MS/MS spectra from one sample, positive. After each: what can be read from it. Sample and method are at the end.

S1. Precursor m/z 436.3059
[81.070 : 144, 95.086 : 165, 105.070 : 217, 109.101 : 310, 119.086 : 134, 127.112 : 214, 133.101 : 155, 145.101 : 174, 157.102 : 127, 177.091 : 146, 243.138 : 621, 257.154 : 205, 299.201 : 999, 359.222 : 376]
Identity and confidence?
Likely formula C25H38O5 ([M+NH4]+, ion C25H42NO5+). Retention 10.3 min.
Peak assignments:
  81.070 C6H9+
  95.086 C7H11+
  105.070 C8H9+
  109.101 C8H13+
  119.086 C9H11+
  127.112 C8H15O+
  133.101 C10H13+
  145.101 C11H13+
  157.102 C12H13+
  177.091 C11H13O2+
  359.222 C22H31O4+

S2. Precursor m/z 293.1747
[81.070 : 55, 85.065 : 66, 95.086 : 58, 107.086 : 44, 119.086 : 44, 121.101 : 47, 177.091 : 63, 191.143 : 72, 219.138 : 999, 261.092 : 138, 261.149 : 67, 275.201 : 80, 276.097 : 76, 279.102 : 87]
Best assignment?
Likely formula C17H24O4 ([M+H]+, ion C17H25O4+). Retention 10.4 min.
Peak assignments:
  81.070 C6H9+
  85.065 C5H9O+
  95.086 C7H11+
  107.086 C8H11+
  119.086 C9H11+
  121.101 C9H13+
  177.091 C11H13O2+
  191.143 C13H19O+
  219.138 C14H19O2+
  261.149 C16H21O3+

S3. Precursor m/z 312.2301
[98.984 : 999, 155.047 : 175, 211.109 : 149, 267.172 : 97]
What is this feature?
Likely formula C14H31O4P ([M+NH4]+, ion C14H35NO4P+). Likely class: Organic phosphoric acids and derivatives. Retention 10.3 min.
Ranked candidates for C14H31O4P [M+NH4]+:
  dibutyl hexyl phosphate, CCCCCCOP(=O)(OCCCC)OCCCC: 0.11
  butyl ethyl octyl phosphate, CCCCCCCCOP(=O)(OCC)OCCCC: 0.04
  not listed: 0.85
Peak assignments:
  98.984 H4O4P+
  155.047 C4H12O4P+
  211.109 C8H20O4P+
  267.172 C12H28O4P+

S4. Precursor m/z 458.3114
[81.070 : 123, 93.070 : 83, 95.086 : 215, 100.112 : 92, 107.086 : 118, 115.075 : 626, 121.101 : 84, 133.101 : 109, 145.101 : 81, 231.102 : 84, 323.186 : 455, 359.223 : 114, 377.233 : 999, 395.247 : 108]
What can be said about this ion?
Tentative composition C24H44NO7+. Retention 10.3 min.
Peak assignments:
  81.070 C6H9+
  93.070 C7H9+
  95.086 C7H11+
  100.112 C6H14N+
  107.086 C8H11+
  115.075 C6H11O2+
  121.101 C9H13+
  133.101 C10H13+
  145.101 C11H13+
  231.102 C14H15O3+
  359.223 C22H31O4+
  377.233 C22H33O5+

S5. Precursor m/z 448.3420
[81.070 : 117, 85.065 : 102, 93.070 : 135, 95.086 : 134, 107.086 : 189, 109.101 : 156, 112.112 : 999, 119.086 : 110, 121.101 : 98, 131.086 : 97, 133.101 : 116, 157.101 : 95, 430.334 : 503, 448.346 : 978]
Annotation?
Fragments with one fitting formula: 157.101 C12H13+, 133.101 C10H13+, 131.086 C10H11+, 121.101 C9H13+, 119.086 C9H11+, 112.112 C7H14N+, 109.101 C8H13+, 107.086 C8H11+, 95.086 C7H11+, 93.070 C7H9+, 85.065 C5H9O+, 81.070 C6H9+. No formula scored well. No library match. Retention 10.4 min.

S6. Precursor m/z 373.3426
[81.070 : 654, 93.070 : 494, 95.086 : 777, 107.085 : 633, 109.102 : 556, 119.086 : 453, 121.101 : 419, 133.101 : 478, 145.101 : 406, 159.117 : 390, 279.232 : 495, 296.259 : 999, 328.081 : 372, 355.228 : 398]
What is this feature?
Candidate ion formulas, none certain: C21H45N2O3+ (82% of fragment height). Under C21H45N2O3+: fragment formulas: 296.259 C18H34NO2+, 159.117 C12H15+, 145.101 C11H13+, 133.101 C10H13+, 121.101 C9H13+, 119.086 C9H11+, 109.102 C8H13+, 107.085 C8H11+, 95.086 C7H11+, 93.070 C7H9+, 81.070 C6H9+. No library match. Retention 10.3 min.

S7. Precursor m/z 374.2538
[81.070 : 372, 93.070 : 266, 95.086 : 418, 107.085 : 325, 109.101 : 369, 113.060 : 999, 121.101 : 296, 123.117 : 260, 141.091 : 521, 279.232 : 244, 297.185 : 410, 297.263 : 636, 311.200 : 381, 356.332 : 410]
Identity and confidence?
Likely formula C19H32O6 ([M+NH4]+, ion C19H36NO6+). A better scan would help confirm this. Retention 10.3 min.
Peak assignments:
  81.070 C6H9+
  93.070 C7H9+
  95.086 C7H11+
  107.085 C8H11+
  109.101 C8H13+
  113.060 C6H9O2+
  121.101 C9H13+
  123.117 C9H15+
  141.091 C8H13O2+
  279.232 C18H31O2+

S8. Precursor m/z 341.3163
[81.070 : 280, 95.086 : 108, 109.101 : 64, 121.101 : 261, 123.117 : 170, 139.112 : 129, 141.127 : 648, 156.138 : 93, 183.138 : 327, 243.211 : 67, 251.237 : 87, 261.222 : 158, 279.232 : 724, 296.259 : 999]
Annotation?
Neutral losses: C2H7N to 296.259. Fragments with one fitting formula: 156.138 C9H18NO+, 141.127 C9H17O+, 139.112 C9H15O+, 123.117 C9H15+, 121.101 C9H13+, 109.101 C8H13+, 95.086 C7H11+, 81.070 C6H9+. Candidate ion formulas, none certain: C20H41N2O2+ (82% of fragment height). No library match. Retention 10.3 min.

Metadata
Source given for the study: environmental samples
Instrument: Q Exactive
Study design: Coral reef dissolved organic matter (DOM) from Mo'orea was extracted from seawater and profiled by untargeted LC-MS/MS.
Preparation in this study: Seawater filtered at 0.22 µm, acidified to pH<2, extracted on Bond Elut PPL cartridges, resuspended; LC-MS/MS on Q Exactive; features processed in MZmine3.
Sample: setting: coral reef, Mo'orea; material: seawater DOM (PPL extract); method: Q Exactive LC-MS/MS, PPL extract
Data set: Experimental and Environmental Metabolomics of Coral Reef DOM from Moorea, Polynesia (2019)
